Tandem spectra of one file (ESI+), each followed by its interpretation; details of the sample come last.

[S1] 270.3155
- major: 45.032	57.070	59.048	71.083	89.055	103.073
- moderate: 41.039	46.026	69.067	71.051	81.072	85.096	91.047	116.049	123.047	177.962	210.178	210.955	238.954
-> Tentative composition C18H40N+. This scan alone may not settle the call. Some main peaks are unassigned, so the spectrum may be mixed. The spectrum may be mixed. It comes off at 0.7 min.

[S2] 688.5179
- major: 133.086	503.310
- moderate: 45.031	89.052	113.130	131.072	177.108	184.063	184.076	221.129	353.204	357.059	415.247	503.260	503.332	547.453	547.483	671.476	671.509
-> Tentative composition C34H74NO12+. This scan alone may not settle the call. It comes off at 0.7 min.

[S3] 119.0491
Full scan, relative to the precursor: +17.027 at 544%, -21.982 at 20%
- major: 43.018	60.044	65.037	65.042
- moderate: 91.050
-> Tentative composition C8H7O+. Some main peaks are unassigned, so the spectrum may be mixed. It comes off at 0.8 min.

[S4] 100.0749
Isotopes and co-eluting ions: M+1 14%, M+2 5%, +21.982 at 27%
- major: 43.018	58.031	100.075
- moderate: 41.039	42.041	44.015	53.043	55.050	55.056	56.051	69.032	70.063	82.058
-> Tentative composition C5H10NO+. It comes off at 0.8 min.

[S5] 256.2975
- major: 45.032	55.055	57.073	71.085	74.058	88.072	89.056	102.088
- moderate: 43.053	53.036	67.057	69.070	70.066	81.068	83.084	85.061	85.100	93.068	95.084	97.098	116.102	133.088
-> Tentative composition C17H38N+. This spectrum alone may not be enough to confirm it. Some main peaks are unassigned, so the spectrum may be mixed. The spectrum may be mixed. It comes off at 0.8 min.

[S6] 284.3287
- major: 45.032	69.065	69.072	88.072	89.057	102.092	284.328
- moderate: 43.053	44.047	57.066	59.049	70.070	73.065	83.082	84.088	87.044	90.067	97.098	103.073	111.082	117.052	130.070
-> Small ions: 59.049 C3H7O+, 45.032 C2H5O+. No formula scored well. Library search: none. It comes off at 0.8 min.

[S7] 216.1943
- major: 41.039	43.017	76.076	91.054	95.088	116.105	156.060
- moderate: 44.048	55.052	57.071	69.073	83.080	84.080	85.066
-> Tentative composition C12H26NO2+. It comes off at 0.8 min.

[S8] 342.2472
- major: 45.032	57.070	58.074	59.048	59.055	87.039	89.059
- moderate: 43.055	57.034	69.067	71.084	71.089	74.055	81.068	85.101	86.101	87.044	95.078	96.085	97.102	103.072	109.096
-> Small ions: 97.102 C7H13+, 89.059 C4H9O2+, 87.044 C4H7O2+, 85.101 C6H13+, 71.084 C5H11+, 59.048 C3H7O+, 57.070 C4H9+, 57.034 C3H5O+, 45.032 C2H5O+, 43.055 C3H7+. Often a marker: 89.059 (polyethylene glycol unit); isomers are possible. No formula scored well. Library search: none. The spectrum may be mixed. It comes off at 0.8 min.

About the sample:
Organism: Homo sapiens
MS platform: ABI Sciex 6600 TripleTOF
Genotype: wild type
Material: Cultured cells
Strain: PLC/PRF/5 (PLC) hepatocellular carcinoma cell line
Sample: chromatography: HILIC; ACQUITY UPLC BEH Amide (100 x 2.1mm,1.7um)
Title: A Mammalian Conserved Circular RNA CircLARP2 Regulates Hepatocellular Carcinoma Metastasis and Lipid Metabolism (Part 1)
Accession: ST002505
